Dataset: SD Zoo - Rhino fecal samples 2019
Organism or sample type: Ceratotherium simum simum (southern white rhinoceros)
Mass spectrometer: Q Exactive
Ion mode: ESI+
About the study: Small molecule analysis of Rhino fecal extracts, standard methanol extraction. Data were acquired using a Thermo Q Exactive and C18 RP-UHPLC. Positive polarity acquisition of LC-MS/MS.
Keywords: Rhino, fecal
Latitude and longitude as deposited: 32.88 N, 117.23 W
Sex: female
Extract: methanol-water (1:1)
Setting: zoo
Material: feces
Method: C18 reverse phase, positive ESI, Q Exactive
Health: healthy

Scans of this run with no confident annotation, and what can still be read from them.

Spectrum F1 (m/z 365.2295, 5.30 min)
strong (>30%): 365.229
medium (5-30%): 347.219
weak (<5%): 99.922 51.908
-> Ion formula probably C19H34NaO5+. (p = 0.50).
Annotated peaks: 347.219 = C19H32NaO4+ (loss of H2O); 365.229 = precursor

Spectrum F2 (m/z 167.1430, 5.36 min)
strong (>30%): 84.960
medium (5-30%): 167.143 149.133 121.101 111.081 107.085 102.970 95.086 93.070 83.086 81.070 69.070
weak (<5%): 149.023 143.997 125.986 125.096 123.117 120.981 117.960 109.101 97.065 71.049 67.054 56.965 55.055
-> The ion is C11H19O+. Much of the strong signal is not assigned to this ion.

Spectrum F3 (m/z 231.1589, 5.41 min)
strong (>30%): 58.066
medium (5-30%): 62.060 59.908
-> Ion formula probably C12H23O4+. This ion alone may not settle the call.

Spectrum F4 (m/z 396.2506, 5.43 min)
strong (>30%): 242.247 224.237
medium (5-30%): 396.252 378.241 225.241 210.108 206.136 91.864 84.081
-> C18H39NO6P+; most likely C18H38NO6P as [M+H]+. No structure assigned. (p = 0.81).
Annotated peaks: 84.081 = C5H10N+; 224.237 = C15H30N+; 242.247 = C15H32NO+; 378.241 = C18H37NO5P+ (loss of H2O); 396.252 = precursor

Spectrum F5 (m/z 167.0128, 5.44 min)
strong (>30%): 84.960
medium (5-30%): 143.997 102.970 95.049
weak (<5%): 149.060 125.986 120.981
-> Reads as inorganic or metal-containing ion. (p = 0.80)

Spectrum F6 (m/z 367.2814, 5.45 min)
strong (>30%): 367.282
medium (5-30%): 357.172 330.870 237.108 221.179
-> Ion formula probably C20H40NaO4+. This scan alone may not settle the call.

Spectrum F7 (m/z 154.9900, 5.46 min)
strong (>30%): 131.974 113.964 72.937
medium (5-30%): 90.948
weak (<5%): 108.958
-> Reads as inorganic or metal-containing ion. (p = 0.80)

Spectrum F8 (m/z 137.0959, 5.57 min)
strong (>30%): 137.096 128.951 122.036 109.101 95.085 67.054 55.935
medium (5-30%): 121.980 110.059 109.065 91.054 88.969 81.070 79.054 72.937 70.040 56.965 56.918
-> The ion is C9H13O+.

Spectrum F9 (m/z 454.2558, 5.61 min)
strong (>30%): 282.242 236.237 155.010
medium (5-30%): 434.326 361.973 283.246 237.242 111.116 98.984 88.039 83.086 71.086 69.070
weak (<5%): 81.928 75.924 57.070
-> Tentatively the lipid LPS O-14:1 (C20H40NO8P, [M+H]+). (p = 0.80).
Annotated peaks: 57.070 = C4H9+; 69.070 = C5H9+; 71.086 = C5H11+; 83.086 = C6H11+; 88.039 = C3H6NO2+; 98.984 = H4O4P+; 111.116 = C8H15+; 155.010 = C3H8O5P+; 236.237 = C16H30N+; 282.242 = C17H32NO2+

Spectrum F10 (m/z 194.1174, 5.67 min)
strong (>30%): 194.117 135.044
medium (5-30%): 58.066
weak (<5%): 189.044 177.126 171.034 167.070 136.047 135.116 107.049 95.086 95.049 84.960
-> Tentatively (4-carboxyphenyl)methyl-trimethylazanium, C[N+](C)(C)Cc1ccc(C(=O)O)cc1 (C11H16NO2, [M]+). (p = 0.57).
Candidates for C11H16NO2 [M]+, with the chance of each: (4-carboxyphenyl)methyl-trimethylazanium, C[N+](C)(C)Cc1ccc(C(=O)O)cc1: 0.57; (3-carboxyphenyl)methyl-trimethylazanium, C[N+](C)(C)Cc1cccc(C(=O)O)c1: 0.06; none of these: 0.37
Annotated peaks: 58.066 = C3H8N+; 107.049 = C7H7O+ (loss of C4H9NO); 135.044 = C8H7O2+ (loss of C3H9N); 194.117 = precursor

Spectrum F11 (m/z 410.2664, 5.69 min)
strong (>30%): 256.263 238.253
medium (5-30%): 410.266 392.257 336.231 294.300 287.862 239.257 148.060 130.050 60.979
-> Probably LPE O-14:1, C19H40NO6P, as [M+H]+. (p = 0.89).
Annotated peaks: 130.050 = C5H8NO3+; 238.253 = C16H32N+; 256.263 = C16H34NO+; 336.231 = C16H35NO4P+ (loss of C3H6O2); 410.266 = precursor

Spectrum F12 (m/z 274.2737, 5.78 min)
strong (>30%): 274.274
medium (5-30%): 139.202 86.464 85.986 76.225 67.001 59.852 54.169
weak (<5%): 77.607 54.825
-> The ion is C16H36NO2+. This scan alone may not settle the call.

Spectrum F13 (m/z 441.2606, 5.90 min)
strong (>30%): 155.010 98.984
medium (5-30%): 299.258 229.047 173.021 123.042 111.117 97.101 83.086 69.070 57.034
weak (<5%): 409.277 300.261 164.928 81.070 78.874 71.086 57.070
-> Tentatively the lipid LPG O-14:1 (C20H41O8P, [M+H]+). (p = 0.64).
Annotated peaks: 57.034 = C3H5O+; 57.070 = C4H9+; 69.070 = C5H9+; 71.086 = C5H11+; 81.070 = C6H9+; 83.086 = C6H11+; 97.101 = C7H13+; 98.984 = H4O4P+; 111.117 = C8H15+; 155.010 = C3H8O5P+; 173.021 = C3H10O6P+; 229.047 = C6H14O7P+; 299.258 = C18H35O3+

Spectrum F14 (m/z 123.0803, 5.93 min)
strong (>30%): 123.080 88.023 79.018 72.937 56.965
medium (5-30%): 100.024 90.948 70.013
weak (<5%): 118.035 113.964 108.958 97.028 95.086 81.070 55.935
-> C8H11O+; most likely C8H10O as [M+H]+. No structure assigned. Much of the strong signal is not assigned to this ion.

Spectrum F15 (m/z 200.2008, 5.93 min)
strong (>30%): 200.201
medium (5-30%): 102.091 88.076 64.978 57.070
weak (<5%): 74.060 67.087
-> [M+H]+ of C12H25NO; probably Dodecanamide, CCCCCCCCCCCC(N)=O or a near isomer. (p = 0.79).
Candidates for C12H25NO [M+H]+, with the chance of each: Dodecanamide, CCCCCCCCCCCC(N)=O: 0.79; none of these: 0.21
Annotated peaks: 57.070 = C4H9+; 74.060 = C3H8NO+; 88.076 = C4H10NO+; 102.091 = C5H12NO+ (loss of C7H14); 200.201 = precursor

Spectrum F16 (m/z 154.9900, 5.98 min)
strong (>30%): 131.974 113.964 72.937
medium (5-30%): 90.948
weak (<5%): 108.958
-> Reads as inorganic or metal-containing ion. (p = 0.80)

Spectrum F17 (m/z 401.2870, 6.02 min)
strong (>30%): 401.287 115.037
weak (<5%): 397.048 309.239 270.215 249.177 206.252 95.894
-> C20H42NaO6+; most likely C20H42O6 as [M+Na]+. No structure assigned. This scan alone may not settle the call. (p = 0.80).
Annotated peaks: 115.037 = C3H8NaO3+; 309.239 = C17H34NaO3+ (loss of C3H8O3); 401.287 = precursor

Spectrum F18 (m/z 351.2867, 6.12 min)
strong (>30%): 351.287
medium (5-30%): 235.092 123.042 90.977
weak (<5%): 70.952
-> Ion formula probably C20H40NaO3+.

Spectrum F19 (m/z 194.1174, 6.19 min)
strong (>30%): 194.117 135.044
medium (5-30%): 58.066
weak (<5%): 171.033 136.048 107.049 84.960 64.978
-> Tentatively (4-carboxyphenyl)methyl-trimethylazanium, C[N+](C)(C)Cc1ccc(C(=O)O)cc1 (C11H16NO2, [M]+). (p = 0.57).
Candidates for C11H16NO2 [M]+, with the chance of each: (4-carboxyphenyl)methyl-trimethylazanium, C[N+](C)(C)Cc1ccc(C(=O)O)cc1: 0.57; (3-carboxyphenyl)methyl-trimethylazanium, C[N+](C)(C)Cc1cccc(C(=O)O)c1: 0.06; none of these: 0.37
Annotated peaks: 58.066 = C3H8N+; 107.049 = C7H7O+ (loss of C4H9NO); 135.044 = C8H7O2+ (loss of C3H9N); 194.117 = precursor
